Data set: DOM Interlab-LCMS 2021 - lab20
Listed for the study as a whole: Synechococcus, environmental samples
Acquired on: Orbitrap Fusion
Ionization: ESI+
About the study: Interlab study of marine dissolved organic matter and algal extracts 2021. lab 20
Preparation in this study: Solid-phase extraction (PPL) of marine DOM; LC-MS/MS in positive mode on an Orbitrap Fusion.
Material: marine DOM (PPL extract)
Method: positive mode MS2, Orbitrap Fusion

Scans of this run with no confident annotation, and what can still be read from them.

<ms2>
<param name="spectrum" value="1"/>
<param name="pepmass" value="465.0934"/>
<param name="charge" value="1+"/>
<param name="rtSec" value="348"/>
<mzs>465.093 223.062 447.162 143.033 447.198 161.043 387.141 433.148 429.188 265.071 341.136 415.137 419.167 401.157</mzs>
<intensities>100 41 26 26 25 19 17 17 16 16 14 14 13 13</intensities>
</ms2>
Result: Small ions: 161.043 C6H9O5+, 143.033 C6H7O4+.

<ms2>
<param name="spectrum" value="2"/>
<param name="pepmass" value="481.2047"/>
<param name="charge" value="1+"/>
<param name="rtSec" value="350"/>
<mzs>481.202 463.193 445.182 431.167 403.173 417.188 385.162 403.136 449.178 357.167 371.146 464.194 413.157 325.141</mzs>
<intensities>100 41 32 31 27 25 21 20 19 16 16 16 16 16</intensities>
<annotation>"C24H33O10+ precursor" "C24H31O9+" "C24H29O8+" "C23H27O8+" "C22H27O7+" "C23H29O7+" "C22H25O6+" "C21H23O8+" "C23H29O9+" "C21H25O5+" "C21H23O6+" "" "C23H25O7+" ""</annotation>
</ms2>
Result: Likely formula C24H32O10 ([M+H]+, ion C24H33O10+). Estimated probability 0.82.

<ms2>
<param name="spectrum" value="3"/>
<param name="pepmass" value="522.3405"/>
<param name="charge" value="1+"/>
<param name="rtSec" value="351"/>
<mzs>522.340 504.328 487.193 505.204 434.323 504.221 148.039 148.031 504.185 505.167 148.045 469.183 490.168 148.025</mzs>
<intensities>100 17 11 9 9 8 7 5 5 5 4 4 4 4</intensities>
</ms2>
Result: Neutral losses: H2O to 504.328.

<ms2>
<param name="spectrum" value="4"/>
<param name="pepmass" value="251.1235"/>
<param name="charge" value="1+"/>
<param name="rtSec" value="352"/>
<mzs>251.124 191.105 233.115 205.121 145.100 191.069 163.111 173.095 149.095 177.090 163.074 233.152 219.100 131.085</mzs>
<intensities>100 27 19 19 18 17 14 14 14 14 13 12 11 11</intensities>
<annotation>"C12H20NaO4+ precursor" "C12H15O2+" "" "" "C11H13+" "" "C11H15O+" "C12H13O+" "C10H13O+" "C11H13O2+" "C10H11O2+" "" "" "C10H11+"</annotation>
</ms2>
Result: Likely formula C12H20O4 ([M+Na]+, ion C12H20NaO4+). A better scan would help confirm this. Estimated probability 0.84.

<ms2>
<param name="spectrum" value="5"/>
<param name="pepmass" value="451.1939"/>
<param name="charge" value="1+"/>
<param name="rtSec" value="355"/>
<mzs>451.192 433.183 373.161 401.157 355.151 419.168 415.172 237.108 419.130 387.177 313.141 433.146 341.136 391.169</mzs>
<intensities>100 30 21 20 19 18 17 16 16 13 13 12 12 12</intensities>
<annotation>"C23H31O9+ precursor" "C23H29O8+" "C21H25O6+" "C22H25O7+" "C21H23O5+" "C22H27O8+" "C23H27O7+" "" "" "C22H27O6+" "C19H21O4+" "" "C20H21O5+" ""</annotation>
</ms2>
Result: Likely formula C23H30O9 ([M+H]+, ion C23H31O9+). Estimated probability 0.86.

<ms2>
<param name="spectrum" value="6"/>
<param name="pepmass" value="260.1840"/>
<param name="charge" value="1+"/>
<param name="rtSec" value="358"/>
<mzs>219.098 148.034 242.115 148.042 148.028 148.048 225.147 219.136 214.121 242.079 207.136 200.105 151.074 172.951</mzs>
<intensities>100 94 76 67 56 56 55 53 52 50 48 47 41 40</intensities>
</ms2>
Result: Tentative composition C13H26NO4+.

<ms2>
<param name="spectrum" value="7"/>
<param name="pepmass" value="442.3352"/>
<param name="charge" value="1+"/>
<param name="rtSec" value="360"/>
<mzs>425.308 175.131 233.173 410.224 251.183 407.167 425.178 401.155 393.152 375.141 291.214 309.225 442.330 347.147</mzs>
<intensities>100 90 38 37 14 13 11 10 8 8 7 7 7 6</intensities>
<annotation>"C21H45O8+" "C9H19O3+" "C12H25O4+" "" "C12H27O5+" "" "" "" "" "" "" "C15H33O6+" "C21H48NO8+ precursor" ""</annotation>
</ms2>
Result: Likely formula C21H44O8 ([M+NH4]+, ion C21H48NO8+). Estimated probability 0.90.

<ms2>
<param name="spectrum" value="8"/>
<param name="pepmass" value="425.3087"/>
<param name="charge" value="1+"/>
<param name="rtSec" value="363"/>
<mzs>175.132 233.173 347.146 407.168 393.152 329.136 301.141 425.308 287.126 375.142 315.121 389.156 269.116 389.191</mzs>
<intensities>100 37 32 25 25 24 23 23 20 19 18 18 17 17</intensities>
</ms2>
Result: Tentative composition C21H45O8+. A better scan would help confirm this. Some main peaks are unassigned, so the spectrum may be mixed.
